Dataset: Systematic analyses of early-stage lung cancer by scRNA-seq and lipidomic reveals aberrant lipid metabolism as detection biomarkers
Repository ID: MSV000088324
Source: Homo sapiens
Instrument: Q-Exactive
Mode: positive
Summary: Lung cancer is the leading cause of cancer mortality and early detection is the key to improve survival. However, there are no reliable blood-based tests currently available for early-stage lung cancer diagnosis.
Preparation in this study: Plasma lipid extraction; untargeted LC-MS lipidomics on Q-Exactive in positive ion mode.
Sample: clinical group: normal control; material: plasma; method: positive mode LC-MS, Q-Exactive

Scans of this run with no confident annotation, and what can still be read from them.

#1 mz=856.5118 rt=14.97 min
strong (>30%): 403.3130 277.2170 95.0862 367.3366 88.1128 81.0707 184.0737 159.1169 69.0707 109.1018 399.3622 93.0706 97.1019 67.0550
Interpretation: Small ions: 109.1018 C8H13+, 97.1019 C7H13+, 95.0862 C7H11+, 93.0706 C7H9+, 88.1128 C5H14N+, 81.0707 C6H9+, 69.0707 C5H9+, 67.0550 C5H7+. Formula: undetermined. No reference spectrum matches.

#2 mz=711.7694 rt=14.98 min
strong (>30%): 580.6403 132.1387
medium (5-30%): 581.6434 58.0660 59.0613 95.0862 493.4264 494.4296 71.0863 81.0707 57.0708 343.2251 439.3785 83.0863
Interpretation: Small ions: 132.1387 C7H18NO+, 95.0862 C7H11+, 83.0863 C6H11+, 81.0707 C6H9+, 71.0863 C5H11+, 59.0613 C2H7N2+, 58.0660 C3H8N+, 57.0708 C4H9+. Formula: undetermined. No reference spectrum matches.

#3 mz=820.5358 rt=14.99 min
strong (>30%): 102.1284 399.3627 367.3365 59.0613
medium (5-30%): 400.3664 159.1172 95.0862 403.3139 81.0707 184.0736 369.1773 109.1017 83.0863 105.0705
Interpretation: Small ions: 109.1017 C8H13+, 105.0705 C8H9+, 102.1284 C6H16N+, 95.0862 C7H11+, 83.0863 C6H11+, 81.0707 C6H9+, 59.0613 C2H7N2+. Formula: undetermined. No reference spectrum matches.

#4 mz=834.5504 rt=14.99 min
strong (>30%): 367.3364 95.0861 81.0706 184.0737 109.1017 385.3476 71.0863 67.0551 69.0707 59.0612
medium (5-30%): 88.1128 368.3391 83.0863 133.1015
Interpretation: Small ions: 109.1017 C8H13+, 95.0861 C7H11+, 88.1128 C5H14N+, 83.0863 C6H11+, 81.0706 C6H9+, 71.0863 C5H11+, 69.0707 C5H9+, 67.0551 C5H7+, 59.0612 C2H7N2+. Formula: undetermined. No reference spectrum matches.

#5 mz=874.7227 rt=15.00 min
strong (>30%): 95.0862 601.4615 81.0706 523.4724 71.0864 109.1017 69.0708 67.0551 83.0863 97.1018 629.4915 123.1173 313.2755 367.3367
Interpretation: Small ions: 123.1173 C9H15+, 109.1017 C8H13+, 97.1018 C7H13+, 95.0862 C7H11+, 83.0863 C6H11+, 81.0706 C6H9+, 71.0864 C5H11+, 69.0708 C5H9+, 67.0551 C5H7+. Formula: undetermined. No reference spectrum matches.

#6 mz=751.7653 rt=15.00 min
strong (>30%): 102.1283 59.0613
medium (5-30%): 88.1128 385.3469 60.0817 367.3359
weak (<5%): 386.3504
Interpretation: Small ions: 102.1283 C6H16N+, 88.1128 C5H14N+, 60.0817 C3H10N+, 59.0613 C2H7N2+. Formula candidates: C48H99N2O3+ 0.16. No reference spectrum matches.

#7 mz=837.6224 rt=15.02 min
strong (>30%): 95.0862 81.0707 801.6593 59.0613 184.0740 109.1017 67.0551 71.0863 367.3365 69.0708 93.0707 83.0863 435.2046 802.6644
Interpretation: Small ions: 109.1017 C8H13+, 95.0862 C7H11+, 93.0707 C7H9+, 83.0863 C6H11+, 81.0707 C6H9+, 71.0863 C5H11+, 69.0708 C5H9+, 67.0551 C5H7+, 59.0613 C2H7N2+. Formula: undetermined. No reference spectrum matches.

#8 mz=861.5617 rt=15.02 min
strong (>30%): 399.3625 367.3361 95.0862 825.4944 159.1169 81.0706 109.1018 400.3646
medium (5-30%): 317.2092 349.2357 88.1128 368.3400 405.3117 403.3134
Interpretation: Small ions: 109.1018 C8H13+, 95.0862 C7H11+, 88.1128 C5H14N+, 81.0706 C6H9+. Formula: undetermined. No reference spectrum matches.

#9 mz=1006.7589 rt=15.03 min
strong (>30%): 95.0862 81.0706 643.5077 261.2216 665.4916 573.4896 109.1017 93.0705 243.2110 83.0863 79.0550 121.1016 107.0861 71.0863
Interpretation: Small ions: 121.1016 C9H13+, 109.1017 C8H13+, 107.0861 C8H11+, 95.0862 C7H11+, 93.0705 C7H9+, 83.0863 C6H11+, 81.0706 C6H9+, 79.0550 C6H7+, 71.0863 C5H11+. Formula: undetermined. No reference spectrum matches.

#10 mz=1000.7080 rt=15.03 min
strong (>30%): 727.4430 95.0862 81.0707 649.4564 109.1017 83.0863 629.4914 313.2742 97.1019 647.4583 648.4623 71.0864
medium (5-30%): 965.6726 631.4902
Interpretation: Losses from the precursor: H2O + NH3 to 965.6726. Small ions: 109.1017 C8H13+, 97.1019 C7H13+, 95.0862 C7H11+, 83.0863 C6H11+, 81.0707 C6H9+, 71.0864 C5H11+. Formula: undetermined. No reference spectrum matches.

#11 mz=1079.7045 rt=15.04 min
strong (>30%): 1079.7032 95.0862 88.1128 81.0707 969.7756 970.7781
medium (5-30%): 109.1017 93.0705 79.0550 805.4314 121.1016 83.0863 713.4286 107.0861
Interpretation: Small ions: 121.1016 C9H13+, 109.1017 C8H13+, 107.0861 C8H11+, 95.0862 C7H11+, 93.0705 C7H9+, 88.1128 C5H14N+, 83.0863 C6H11+, 81.0707 C6H9+, 79.0550 C6H7+. Formula: undetermined. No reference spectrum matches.

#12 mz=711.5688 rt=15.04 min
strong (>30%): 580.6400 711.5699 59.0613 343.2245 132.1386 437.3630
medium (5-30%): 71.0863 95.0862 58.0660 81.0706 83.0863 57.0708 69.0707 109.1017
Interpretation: Best ion formula, uncertain: C47H76NaO3+.

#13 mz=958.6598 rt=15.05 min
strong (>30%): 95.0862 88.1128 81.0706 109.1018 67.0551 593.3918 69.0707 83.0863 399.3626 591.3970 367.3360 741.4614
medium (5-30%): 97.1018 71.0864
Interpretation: Small ions: 109.1018 C8H13+, 97.1018 C7H13+, 95.0862 C7H11+, 88.1128 C5H14N+, 83.0863 C6H11+, 81.0706 C6H9+, 71.0864 C5H11+, 69.0707 C5H9+, 67.0551 C5H7+. Formula: undetermined. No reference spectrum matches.

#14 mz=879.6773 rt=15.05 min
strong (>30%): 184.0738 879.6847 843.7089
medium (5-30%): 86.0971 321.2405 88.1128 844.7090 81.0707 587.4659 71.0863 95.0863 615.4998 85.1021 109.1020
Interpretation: Losses from the precursor: HCl to 843.7089. Small ions: 109.1020 C8H13+, 95.0863 C7H11+, 88.1128 C5H14N+, 86.0971 C5H12N+, 85.1021 C6H13+, 81.0707 C6H9+, 71.0863 C5H11+. Formula: undetermined. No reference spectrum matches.

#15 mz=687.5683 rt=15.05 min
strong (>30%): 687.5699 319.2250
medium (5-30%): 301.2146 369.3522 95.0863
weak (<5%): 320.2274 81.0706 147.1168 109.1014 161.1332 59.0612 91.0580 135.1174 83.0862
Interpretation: Best ion formula, uncertain: C45H76NaO3+.
Fragment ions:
  687.5699 C45H76NaO3+ precursor
  319.2250 C18H32NaO3+
  301.2146 C18H30NaO2+
  161.1332 C12H17+
  147.1168 C11H15+
  135.1174 C10H15+
  109.1014 C8H13+
  95.0863 C7H11+
  83.0862 C6H11+
  81.0706 C6H9+

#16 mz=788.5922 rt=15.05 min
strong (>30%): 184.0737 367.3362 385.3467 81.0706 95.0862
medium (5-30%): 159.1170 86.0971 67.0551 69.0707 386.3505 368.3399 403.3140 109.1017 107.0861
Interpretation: Small ions: 109.1017 C8H13+, 107.0861 C8H11+, 95.0862 C7H11+, 86.0971 C5H12N+, 81.0706 C6H9+, 69.0707 C5H9+, 67.0551 C5H7+. Formula: undetermined. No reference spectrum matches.

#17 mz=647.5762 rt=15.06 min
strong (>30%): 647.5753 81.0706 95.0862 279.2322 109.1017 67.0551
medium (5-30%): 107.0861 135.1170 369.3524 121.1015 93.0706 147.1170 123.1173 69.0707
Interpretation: Tentatively the lipid CE 18:3 (C45H74O2, [M+H]+).
Fragment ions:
  647.5753 C45H75O2+ precursor
  369.3524 C27H45+
  279.2322 C18H31O2+
  147.1170 C11H15+
  135.1170 C10H15+
  123.1173 C9H15+
  121.1015 C9H13+
  109.1017 C8H13+
  107.0861 C8H11+
  95.0862 C7H11+
  93.0706 C7H9+
  81.0706 C6H9+
  69.0707 C5H9+
  67.0551 C5H7+

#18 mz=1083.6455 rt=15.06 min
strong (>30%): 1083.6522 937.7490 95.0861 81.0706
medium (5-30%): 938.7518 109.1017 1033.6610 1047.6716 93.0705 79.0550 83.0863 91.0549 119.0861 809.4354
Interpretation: Losses from the precursor: HCl to 1047.6716. Small ions: 119.0861 C9H11+, 109.1017 C8H13+, 95.0861 C7H11+, 93.0705 C7H9+, 91.0549 C7H7+, 83.0863 C6H11+, 81.0706 C6H9+, 79.0550 C6H7+. Formula: undetermined. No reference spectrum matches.

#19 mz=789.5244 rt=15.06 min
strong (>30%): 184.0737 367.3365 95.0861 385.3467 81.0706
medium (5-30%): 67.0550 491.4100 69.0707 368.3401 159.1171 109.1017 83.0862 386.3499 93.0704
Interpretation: Small ions: 109.1017 C8H13+, 95.0861 C7H11+, 93.0704 C7H9+, 83.0862 C6H11+, 81.0706 C6H9+, 69.0707 C5H9+, 67.0550 C5H7+. Formula: undetermined. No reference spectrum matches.

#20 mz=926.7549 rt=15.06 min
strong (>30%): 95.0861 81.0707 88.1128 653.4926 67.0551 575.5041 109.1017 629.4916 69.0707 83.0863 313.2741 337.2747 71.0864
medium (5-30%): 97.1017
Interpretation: Best ion formula, uncertain: C61H100NO5+. This ion alone may not settle the call.
Fragment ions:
  653.4926 C45H65O3+
  629.4916 C43H65O3+
  575.5041 C37H67O4+
  337.2747 C21H37O3+
  313.2741 C19H37O3+
  109.1017 C8H13+
  97.1017 C7H13+
  95.0861 C7H11+
  88.1128 C5H14N+
  83.0863 C6H11+
  81.0707 C6H9+
  71.0864 C5H11+
  69.0707 C5H9+
  67.0551 C5H7+

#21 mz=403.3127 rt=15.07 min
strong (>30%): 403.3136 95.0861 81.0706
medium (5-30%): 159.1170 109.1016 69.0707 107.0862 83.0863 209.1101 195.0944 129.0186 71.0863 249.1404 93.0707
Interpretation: Small ions: 109.1016 C8H13+, 107.0862 C8H11+, 95.0861 C7H11+, 93.0707 C7H9+, 83.0863 C6H11+, 81.0706 C6H9+, 71.0863 C5H11+, 69.0707 C5H9+. Formula candidates: C28H39N2+ 0.10. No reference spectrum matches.

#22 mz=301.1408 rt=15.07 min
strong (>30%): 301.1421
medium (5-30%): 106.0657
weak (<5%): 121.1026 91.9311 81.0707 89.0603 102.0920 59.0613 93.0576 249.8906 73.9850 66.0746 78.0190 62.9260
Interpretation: Best ion formula, uncertain: C16H22NaO4+. This scan alone may not settle the call.

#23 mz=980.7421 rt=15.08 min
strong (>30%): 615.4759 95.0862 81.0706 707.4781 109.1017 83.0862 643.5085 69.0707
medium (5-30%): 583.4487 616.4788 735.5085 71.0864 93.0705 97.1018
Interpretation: Small ions: 109.1017 C8H13+, 97.1018 C7H13+, 95.0862 C7H11+, 93.0705 C7H9+, 83.0862 C6H11+, 81.0706 C6H9+, 71.0864 C5H11+, 69.0707 C5H9+. Formula: undetermined. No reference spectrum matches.

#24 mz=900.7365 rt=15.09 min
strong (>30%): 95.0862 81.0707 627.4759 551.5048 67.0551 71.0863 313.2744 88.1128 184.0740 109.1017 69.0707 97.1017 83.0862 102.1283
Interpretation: Small ions: 109.1017 C8H13+, 102.1283 C6H16N+, 97.1017 C7H13+, 95.0862 C7H11+, 88.1128 C5H14N+, 83.0862 C6H11+, 81.0707 C6H9+, 71.0863 C5H11+, 69.0707 C5H9+, 67.0551 C5H7+. Formula: undetermined. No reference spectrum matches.

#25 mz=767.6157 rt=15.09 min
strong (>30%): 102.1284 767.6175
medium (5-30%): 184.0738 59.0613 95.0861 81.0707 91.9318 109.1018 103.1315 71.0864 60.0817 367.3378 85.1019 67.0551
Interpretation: Composition C47H84NaO6+; not identified further. This ion alone may not settle the call. Much of the strong signal is not assigned to this ion.

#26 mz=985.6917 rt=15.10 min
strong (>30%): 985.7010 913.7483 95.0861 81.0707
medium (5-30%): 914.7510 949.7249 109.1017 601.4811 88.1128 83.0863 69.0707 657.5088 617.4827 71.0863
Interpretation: Losses from the precursor: HCl to 949.7249. Small ions: 109.1017 C8H13+, 95.0861 C7H11+, 88.1128 C5H14N+, 83.0863 C6H11+, 81.0707 C6H9+, 71.0863 C5H11+, 69.0707 C5H9+. Formula: undetermined. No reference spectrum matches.

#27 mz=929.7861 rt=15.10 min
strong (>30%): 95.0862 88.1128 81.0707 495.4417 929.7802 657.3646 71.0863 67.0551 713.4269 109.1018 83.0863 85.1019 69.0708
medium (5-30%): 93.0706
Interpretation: Small ions: 109.1018 C8H13+, 95.0862 C7H11+, 93.0706 C7H9+, 88.1128 C5H14N+, 85.1019 C6H13+, 83.0863 C6H11+, 81.0707 C6H9+, 71.0863 C5H11+, 69.0708 C5H9+, 67.0551 C5H7+. Formula: undetermined. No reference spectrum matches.

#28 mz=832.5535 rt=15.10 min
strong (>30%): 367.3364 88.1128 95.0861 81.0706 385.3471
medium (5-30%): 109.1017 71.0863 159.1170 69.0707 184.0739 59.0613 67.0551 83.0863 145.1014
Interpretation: Small ions: 109.1017 C8H13+, 95.0861 C7H11+, 88.1128 C5H14N+, 83.0863 C6H11+, 81.0706 C6H9+, 71.0863 C5H11+, 69.0707 C5H9+, 67.0551 C5H7+, 59.0613 C2H7N2+. Formula: undetermined. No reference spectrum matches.

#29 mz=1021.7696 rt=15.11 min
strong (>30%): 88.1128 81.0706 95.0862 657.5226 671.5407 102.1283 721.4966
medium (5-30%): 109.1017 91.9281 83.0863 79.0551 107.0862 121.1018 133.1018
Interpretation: Small ions: 133.1018 C10H13+, 121.1018 C9H13+, 109.1017 C8H13+, 107.0862 C8H11+, 102.1283 C6H16N+, 95.0862 C7H11+, 88.1128 C5H14N+, 83.0863 C6H11+, 81.0706 C6H9+, 79.0551 C6H7+. Formula: undetermined. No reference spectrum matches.
